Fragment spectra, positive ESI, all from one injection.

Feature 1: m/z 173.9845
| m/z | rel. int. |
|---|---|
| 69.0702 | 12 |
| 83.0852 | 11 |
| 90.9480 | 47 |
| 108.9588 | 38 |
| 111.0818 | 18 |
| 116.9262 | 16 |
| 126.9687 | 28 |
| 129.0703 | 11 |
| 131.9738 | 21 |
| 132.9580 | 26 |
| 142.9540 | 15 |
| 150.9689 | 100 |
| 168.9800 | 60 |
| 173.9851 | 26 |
Reads as inorganic or metal-containing ion. Confidence 0.80. It comes off at 669 s.

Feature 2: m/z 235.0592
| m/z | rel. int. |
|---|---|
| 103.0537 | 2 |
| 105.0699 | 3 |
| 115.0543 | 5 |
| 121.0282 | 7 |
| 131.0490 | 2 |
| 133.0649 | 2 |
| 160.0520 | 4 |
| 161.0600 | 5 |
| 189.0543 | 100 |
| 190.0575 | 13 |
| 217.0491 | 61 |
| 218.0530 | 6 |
Ion C12H11O5+, likely [M+H]+ of C12H10O5; structure open. Confidence 0.89. It comes off at 672 s.
Chance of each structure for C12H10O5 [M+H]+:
- Cc1cc(=O)c2c(CC(=O)O)cc(O)cc2o1 0.12
- Anhydrobrazilic Acid, COc1ccc2c(=O)c(CC(=O)O)coc2c1 0.08
- 6-acetyl-5,7-dihydroxy-2-methylchromen-4-one, CC(=O)c1c(O)cc2oc(C)cc(=O)c2c1O 0.04
- not listed 0.76
Peak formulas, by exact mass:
- 115.0543 C9H7+
- 121.0282 C7H5O2+
- 161.0600 C10H9O2+ (loss of C2H2O3)
- 189.0543 C11H9O3+ (loss of CH2O2)
- 217.0491 C12H9O4+ (loss of H2O)

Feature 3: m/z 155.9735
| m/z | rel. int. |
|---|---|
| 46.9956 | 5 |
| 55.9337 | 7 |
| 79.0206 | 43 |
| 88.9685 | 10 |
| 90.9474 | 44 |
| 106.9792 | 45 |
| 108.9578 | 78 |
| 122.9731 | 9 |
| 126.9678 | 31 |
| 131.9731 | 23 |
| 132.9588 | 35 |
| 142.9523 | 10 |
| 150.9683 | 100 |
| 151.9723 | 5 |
Reads as inorganic or metal-containing ion. Confidence 0.80. It comes off at 666 s.

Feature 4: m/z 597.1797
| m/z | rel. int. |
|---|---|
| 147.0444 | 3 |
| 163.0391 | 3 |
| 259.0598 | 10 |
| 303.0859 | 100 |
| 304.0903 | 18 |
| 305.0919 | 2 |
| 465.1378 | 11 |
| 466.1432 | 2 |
Ion C27H33O15+, likely [M+H]+ of C27H32O15; structure open. Confidence 0.84. It comes off at 682 s.
Peak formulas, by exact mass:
- 259.0598 C14H11O5+
- 303.0859 C16H15O6+
- 465.1378 C22H25O11+

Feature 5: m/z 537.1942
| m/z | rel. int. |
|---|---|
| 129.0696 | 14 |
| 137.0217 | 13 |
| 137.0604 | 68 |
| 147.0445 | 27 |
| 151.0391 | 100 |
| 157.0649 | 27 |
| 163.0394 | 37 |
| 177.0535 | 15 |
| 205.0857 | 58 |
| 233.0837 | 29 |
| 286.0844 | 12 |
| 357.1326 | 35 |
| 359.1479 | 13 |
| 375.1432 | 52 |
Ion C26H33O12+, likely [M+H]+ of C26H32O12; structure open. Confidence 0.83. It comes off at 678 s.
Chance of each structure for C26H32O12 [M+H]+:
- 1-Hydroxypinoresinol 1-O-glucoside, COc1cc(C2OCC3(OC4OC(CO)C(O)C(O)C4O)C(c4ccc(O)c(OC)c4)OCC23)ccc1O 0.30
- 4beta-[(beta-glucopyranosyl)hydroxy]-pinoresinol, COc1cc(C2OC(OC3OC(CO)C(O)C(O)C3O)C3C(c4ccc(O)c(OC)c4)OCC23)ccc1O 0.04
- not listed 0.66
Peak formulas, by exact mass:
- 129.0696 C10H9+
- 137.0604 C8H9O2+
- 147.0445 C9H7O2+
- 151.0391 C8H7O3+
- 157.0649 C11H9O+
- 163.0394 C9H7O3+
- 205.0857 C12H13O3+
- 286.0844 C16H14O5+•
- 357.1326 C20H21O6+
- 359.1479 C20H23O6+
- 375.1432 C20H23O7+

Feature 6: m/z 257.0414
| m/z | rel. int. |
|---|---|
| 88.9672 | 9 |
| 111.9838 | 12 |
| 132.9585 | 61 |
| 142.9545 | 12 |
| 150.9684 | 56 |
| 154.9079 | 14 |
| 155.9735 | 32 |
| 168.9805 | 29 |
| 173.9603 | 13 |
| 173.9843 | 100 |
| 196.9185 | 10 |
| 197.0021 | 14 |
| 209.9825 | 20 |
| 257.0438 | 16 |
Ion formula C12H10NaO5+; adduct and structure open. This ion alone may not settle the call. Much of the strong signal is not assigned to this ion. It comes off at 675 s.

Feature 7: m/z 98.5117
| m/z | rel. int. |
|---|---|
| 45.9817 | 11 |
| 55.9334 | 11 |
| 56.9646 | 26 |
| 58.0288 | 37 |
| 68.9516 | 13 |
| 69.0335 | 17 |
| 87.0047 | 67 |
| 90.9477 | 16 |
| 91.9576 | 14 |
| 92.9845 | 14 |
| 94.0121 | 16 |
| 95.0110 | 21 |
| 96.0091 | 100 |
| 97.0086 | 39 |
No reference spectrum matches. Formula: undetermined. It comes off at 675 s.

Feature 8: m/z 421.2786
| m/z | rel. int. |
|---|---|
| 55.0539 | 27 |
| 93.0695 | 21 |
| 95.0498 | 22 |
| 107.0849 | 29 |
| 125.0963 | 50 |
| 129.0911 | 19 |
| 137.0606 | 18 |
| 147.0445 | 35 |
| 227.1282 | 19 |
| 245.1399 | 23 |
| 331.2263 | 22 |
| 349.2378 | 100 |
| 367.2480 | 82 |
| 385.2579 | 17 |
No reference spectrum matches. Candidate ion formulas, none certain: C21H41O8+ 0.59. If right, neutral C21H40O8, [M+H]+. Under C21H41O8+: assigned ions: 385.2579 C21H37O6+, 367.2480 C21H35O5+, 349.2378 C21H33O4+, 331.2263 C21H31O3+, 227.1282 C12H19O4+, 147.0445 C9H7O2+, 137.0606 C8H9O2+, 129.0911 C7H13O2+, 125.0963 C8H13O+, 107.0849 C8H11+, 95.0498 C6H7O+, 93.0695 C7H9+, 55.0539 C4H7+. Losses from the precursor: 2 H2O to 385.2579, 3 H2O to 367.2480. It comes off at 656 s.

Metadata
Source: Stereospermum acuminatissimum
Study design: Dereplication of iridoid-type compounds in an extract of Stereospermum acuminatissimum using GNPS molecular networking.
Study: extraction of irridoids from stereospermum genus.
Keywords: iridoids
